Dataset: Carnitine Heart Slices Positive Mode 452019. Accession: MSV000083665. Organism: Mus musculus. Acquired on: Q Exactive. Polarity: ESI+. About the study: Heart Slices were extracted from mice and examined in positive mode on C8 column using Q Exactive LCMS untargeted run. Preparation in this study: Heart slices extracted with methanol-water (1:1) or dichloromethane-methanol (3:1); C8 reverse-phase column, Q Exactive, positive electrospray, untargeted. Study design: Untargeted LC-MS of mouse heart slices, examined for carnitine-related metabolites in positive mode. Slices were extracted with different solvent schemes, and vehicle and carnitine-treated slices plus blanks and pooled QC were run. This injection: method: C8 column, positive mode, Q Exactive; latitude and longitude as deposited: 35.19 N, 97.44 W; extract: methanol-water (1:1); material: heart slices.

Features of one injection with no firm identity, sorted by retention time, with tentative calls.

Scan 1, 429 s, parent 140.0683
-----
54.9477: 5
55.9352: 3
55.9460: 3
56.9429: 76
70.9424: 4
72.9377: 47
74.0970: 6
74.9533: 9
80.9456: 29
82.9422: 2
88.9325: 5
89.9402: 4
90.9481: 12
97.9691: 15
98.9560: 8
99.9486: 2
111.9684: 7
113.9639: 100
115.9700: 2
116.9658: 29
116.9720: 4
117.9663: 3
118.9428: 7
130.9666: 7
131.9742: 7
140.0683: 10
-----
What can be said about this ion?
Reads as inorganic or metal-containing ion.

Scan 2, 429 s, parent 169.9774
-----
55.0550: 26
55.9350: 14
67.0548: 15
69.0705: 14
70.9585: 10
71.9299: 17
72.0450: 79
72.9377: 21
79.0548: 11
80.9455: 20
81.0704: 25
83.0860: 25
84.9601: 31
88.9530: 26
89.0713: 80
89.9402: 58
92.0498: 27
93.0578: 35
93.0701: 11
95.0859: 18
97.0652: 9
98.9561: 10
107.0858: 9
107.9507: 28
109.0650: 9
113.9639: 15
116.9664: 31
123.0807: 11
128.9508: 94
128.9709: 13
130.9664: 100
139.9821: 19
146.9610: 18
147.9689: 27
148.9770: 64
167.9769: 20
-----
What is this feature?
Reads as inorganic or metal-containing ion.

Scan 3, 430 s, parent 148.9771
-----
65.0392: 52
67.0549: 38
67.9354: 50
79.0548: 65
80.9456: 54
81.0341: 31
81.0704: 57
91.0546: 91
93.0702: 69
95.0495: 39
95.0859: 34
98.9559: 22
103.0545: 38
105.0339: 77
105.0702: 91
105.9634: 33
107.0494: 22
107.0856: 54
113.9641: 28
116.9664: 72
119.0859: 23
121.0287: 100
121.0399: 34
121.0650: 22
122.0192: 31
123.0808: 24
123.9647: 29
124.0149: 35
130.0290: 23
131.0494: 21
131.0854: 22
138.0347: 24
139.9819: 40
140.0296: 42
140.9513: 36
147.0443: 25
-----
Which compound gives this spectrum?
No annotation.

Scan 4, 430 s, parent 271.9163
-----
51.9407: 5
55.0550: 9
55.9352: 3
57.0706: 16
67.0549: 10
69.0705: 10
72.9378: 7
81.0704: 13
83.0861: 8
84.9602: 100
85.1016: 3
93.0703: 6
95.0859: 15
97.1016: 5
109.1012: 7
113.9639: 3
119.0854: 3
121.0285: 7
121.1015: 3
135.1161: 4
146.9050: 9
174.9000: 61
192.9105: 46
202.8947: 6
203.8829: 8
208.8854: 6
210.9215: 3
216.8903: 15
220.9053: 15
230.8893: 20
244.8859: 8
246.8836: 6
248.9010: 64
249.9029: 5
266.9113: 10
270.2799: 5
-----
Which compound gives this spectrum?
Reads as inorganic or metal-containing ion.

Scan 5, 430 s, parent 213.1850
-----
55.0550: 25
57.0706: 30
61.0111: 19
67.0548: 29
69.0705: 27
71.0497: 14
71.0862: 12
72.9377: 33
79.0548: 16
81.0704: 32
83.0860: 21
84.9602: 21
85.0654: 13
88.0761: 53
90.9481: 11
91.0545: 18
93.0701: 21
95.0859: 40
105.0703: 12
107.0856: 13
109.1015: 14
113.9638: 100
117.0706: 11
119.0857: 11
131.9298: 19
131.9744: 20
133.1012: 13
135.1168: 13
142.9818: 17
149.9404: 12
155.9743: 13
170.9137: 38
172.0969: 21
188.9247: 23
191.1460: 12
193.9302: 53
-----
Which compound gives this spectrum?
Best ion formula, uncertain: C13H25O2+. Some main peaks are unassigned, so the spectrum may be mixed.

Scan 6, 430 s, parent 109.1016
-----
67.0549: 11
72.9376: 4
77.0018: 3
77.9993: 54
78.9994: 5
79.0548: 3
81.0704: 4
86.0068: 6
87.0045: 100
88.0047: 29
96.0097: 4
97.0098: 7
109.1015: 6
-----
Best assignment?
Composition C8H13+; not identified further. May be an in-source fragment. Some main peaks are unassigned, so the spectrum may be mixed.

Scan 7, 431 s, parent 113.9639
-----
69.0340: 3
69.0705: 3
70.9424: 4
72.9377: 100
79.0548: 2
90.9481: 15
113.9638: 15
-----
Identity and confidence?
Probably not a sample metabolite as such: iron adduct ion, FeC2H4NO+.

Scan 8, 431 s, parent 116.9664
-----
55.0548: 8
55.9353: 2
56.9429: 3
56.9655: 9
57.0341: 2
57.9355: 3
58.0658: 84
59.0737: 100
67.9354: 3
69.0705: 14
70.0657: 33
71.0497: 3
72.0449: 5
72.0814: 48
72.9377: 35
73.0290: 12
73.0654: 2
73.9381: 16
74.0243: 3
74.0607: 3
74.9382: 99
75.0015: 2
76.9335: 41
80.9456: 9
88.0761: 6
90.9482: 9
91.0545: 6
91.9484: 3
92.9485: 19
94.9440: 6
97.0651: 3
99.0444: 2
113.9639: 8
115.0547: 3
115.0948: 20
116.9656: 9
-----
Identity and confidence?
Unassigned.

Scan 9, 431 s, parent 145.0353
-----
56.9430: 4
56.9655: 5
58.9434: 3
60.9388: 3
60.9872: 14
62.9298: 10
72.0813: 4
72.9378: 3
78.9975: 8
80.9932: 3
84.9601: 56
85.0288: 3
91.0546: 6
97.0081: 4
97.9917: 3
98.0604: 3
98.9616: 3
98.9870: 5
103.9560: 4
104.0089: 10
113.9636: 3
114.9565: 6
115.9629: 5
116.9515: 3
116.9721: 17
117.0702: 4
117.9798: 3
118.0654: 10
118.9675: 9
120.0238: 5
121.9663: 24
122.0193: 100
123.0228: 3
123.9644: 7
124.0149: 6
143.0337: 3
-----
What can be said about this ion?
Not annotated.

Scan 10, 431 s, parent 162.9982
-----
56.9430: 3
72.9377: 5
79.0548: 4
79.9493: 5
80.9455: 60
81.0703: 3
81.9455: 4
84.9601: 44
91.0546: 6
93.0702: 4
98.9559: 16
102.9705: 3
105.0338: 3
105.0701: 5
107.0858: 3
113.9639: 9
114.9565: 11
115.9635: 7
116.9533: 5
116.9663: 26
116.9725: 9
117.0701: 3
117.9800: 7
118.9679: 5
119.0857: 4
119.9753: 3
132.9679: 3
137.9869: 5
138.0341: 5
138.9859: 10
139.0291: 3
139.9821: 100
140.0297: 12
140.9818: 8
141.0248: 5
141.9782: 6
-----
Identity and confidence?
Reads as inorganic or metal-containing ion.

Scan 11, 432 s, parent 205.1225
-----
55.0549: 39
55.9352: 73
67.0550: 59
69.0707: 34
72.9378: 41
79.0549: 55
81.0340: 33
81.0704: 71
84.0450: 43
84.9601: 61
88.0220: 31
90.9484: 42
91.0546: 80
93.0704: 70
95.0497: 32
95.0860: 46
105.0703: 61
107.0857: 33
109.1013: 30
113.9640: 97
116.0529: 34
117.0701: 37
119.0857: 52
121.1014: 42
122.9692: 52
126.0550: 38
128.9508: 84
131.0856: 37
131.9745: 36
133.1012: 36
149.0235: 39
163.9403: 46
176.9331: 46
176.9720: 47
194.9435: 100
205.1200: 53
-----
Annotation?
Best ion formula, uncertain: C13H17O2+. This spectrum alone may not be enough to confirm it.

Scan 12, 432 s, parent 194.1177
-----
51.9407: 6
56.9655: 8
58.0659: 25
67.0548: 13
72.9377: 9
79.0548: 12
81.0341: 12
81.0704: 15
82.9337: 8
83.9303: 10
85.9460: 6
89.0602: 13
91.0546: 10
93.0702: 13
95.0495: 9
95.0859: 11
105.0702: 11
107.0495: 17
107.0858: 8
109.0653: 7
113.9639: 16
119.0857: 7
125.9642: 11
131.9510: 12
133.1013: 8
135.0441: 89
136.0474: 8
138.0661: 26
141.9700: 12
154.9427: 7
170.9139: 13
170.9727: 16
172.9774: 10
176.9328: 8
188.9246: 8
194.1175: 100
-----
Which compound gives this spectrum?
Best ion formula, uncertain: C11H16NO2+.
Annotated peaks: m/z 58.0659 C3H8N+; m/z 67.0548 C5H7+; m/z 79.0548 C6H7+; m/z 81.0341 C5H5O+; m/z 81.0704 C6H9+; m/z 91.0546 C7H7+; m/z 93.0702 C7H9+; m/z 95.0495 C6H7O+ loss of C5H9NO; m/z 95.0859 C7H11+ loss of C4H5NO2; m/z 105.0702 C8H9+ loss of C3H7NO2; m/z 107.0495 C7H7O+ loss of C4H9NO; m/z 107.0858 C8H11+ loss of C3H5NO2; m/z 109.0653 C7H9O+ loss of C4H7NO; m/z 119.0857 C9H11+ loss of C2H5NO2; m/z 133.1013 C10H13+ loss of CH3NO2; m/z 135.0441 C8H7O2+ loss of C3H9N; m/z 194.1175 C11H16NO2+ precursor

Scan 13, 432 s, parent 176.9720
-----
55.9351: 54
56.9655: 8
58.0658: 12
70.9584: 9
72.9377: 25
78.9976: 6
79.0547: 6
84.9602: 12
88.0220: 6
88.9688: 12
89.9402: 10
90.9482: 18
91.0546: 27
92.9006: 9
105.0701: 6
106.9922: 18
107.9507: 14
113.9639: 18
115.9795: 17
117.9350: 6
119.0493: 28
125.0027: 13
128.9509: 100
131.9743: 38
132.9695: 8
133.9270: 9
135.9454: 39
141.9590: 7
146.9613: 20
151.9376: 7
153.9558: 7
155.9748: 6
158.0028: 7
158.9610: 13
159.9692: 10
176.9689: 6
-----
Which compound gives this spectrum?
Reads as inorganic or metal-containing ion.

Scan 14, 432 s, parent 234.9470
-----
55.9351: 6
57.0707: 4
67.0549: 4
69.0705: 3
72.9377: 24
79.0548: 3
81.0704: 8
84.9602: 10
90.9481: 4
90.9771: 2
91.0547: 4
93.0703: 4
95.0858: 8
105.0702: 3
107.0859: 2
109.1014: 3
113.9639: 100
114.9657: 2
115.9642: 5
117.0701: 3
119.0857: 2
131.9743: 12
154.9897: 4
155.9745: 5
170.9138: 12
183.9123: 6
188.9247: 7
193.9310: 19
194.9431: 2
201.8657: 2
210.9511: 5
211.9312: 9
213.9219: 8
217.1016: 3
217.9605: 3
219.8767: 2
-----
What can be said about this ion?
Reads as inorganic or metal-containing ion.

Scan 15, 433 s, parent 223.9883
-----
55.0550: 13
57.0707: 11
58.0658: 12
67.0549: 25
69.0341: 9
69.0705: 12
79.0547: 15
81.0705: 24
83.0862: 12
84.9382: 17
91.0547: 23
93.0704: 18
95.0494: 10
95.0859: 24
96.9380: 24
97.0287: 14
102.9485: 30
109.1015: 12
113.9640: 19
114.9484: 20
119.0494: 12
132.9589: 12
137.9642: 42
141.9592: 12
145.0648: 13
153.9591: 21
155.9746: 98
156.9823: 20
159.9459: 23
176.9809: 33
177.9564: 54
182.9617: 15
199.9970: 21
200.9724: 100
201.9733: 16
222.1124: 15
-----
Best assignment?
Reads as inorganic or metal-containing ion. A better scan would help confirm this.

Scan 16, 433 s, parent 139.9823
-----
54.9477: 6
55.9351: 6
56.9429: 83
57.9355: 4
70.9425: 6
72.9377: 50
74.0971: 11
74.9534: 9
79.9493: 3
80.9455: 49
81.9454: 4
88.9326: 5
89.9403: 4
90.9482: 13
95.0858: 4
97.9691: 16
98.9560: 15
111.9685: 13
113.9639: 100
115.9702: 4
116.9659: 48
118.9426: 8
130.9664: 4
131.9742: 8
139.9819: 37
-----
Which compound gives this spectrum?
Reads as inorganic or metal-containing ion.
